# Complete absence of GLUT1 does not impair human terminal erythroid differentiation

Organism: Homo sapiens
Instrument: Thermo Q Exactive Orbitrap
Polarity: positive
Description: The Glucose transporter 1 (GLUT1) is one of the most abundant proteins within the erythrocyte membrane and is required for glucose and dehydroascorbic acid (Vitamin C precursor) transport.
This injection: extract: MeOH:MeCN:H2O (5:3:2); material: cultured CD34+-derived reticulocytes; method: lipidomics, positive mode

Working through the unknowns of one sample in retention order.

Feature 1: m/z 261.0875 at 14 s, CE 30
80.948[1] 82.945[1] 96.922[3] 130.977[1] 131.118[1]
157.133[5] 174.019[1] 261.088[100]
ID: [M+Na]+ of C8H18N2O4S, probably 4-(2-Hydroxyethyl)-1-piperazineethanesulfonic acid, O=S(=O)(O)CCN1CCN(CCO)CC1.
Ranked candidates for C8H18N2O4S [M+Na]+: 83% 4-(2-Hydroxyethyl)-1-piperazineethanesulfonic acid, O=S(=O)(O)CCN1CCN(CCO)CC1; 17% none of these
Assigned peaks: 130.977: C2H4NaO3S+; 131.118: C6H15N2O+ from *N1CCN(CCO)CC1; 157.133: C8H17N2O+ from *CCN1CCN(CCO)CC1; 174.019: C4H9NNaO3S+ (loss of C4H9NO); 261.088: C8H18N2NaO4S+ precursor

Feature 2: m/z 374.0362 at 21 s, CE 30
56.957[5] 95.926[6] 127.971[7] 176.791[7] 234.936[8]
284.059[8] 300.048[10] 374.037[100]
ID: Likely inorganic or metal-containing ion.

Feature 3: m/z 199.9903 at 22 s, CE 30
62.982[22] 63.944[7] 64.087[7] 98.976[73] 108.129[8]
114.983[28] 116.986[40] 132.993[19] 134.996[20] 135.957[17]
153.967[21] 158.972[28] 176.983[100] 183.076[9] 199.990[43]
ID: Likely inorganic or metal-containing ion. The spectrum may be mixed.

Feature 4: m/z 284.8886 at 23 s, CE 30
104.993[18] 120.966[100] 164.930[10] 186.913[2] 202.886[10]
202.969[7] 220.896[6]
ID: Likely inorganic or metal-containing ion. The spectrum may be mixed.

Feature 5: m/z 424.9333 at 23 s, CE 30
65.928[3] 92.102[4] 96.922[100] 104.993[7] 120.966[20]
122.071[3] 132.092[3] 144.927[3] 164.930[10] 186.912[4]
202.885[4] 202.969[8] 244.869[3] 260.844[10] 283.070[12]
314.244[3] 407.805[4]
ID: Likely inorganic or metal-containing ion.

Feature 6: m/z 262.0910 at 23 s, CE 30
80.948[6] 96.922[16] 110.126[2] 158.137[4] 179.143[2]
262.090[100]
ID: Tentative composition C8H18N2NaO4S+. The selected precursor is its M+1 isotope peak.

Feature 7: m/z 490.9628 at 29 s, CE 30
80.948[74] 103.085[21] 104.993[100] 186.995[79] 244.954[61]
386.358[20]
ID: Likely salt cluster ion: C10H15O10ClNa7+.

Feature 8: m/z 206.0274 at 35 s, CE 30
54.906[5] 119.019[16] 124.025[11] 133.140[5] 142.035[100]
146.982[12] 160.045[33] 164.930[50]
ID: Likely magnesium adduct ion: MgC5H10O7+. The spectrum may be mixed.

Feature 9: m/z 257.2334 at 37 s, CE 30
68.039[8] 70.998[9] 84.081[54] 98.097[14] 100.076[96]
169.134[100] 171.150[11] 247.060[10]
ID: C13H29N4O+; most likely C13H28N4O as [M+H]+. No structure assigned.
Assigned peaks: 84.081: C5H10N+; 98.097: C6H12N+; 100.076: C5H10NO+; 169.134: C9H17N2O+ (loss of C4H12N2); 171.150: C9H19N2O+ (loss of C4H10N2)

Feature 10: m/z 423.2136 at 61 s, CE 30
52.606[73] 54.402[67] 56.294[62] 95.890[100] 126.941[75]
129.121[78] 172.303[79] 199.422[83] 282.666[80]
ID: Ion formula C24H32NaO5+; adduct and structure open. Another ion of the same compound would help confirm this. Some main peaks are unassigned, so the spectrum may be mixed.

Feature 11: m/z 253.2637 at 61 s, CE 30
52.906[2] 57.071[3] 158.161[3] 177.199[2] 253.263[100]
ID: Tentative composition C16H33N2+.

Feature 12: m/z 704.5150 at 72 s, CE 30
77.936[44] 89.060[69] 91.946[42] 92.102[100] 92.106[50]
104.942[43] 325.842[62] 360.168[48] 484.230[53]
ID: Tentative composition C34H74NO13+. This scan alone may not settle the call. Some main peaks are unassigned, so the spectrum may be mixed.

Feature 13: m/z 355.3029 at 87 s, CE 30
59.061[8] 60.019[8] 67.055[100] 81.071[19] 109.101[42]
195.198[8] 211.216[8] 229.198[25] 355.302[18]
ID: Tentative formulas, best first: C22H43OS+ (70% of fragment height).

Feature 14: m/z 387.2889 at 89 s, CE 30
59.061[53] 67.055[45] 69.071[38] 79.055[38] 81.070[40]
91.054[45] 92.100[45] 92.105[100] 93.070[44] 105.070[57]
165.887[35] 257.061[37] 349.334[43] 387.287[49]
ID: Tentative composition C25H39O3+.

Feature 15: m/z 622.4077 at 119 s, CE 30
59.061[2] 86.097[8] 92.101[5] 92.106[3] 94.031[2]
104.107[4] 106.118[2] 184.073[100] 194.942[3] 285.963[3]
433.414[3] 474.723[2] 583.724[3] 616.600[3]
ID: Probably PC 23:1;O, C31H60NO9P, as [M+H]+. This scan alone may not settle the call.
Assigned peaks: 86.097: C5H12N+; 104.107: C5H14NO+; 184.073: C5H15NO4P+

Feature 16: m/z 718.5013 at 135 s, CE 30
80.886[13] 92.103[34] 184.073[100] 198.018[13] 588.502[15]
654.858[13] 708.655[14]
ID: C38H73NO9P+; most likely C38H74NO10P as [M+H-H2O]+. No structure assigned.
Assigned peaks: 184.073: C9H12O4+•; 588.502: C37H66NO4+

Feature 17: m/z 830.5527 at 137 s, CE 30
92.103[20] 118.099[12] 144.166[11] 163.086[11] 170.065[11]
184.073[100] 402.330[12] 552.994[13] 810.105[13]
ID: Tentative composition C44H81NO11P+.
Assigned peaks: 184.073: C5H15NO4P+

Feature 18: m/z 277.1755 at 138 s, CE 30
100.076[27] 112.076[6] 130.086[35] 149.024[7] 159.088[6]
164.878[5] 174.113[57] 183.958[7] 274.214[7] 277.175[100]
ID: Tentative composition C12H25N2O5+.
Assigned peaks: 100.076: C5H10NO+; 112.076: C6H10NO+; 130.086: C6H12NO2+; 149.024: C8H5O3+; 174.113: C8H16NO3+; 277.175: C12H25N2O5+ precursor

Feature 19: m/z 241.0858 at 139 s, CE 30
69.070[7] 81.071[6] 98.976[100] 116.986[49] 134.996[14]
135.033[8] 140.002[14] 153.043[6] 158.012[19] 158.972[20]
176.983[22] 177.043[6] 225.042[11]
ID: Likely calcium adduct ion: CaC9H17N2O3+. The spectrum may be mixed.
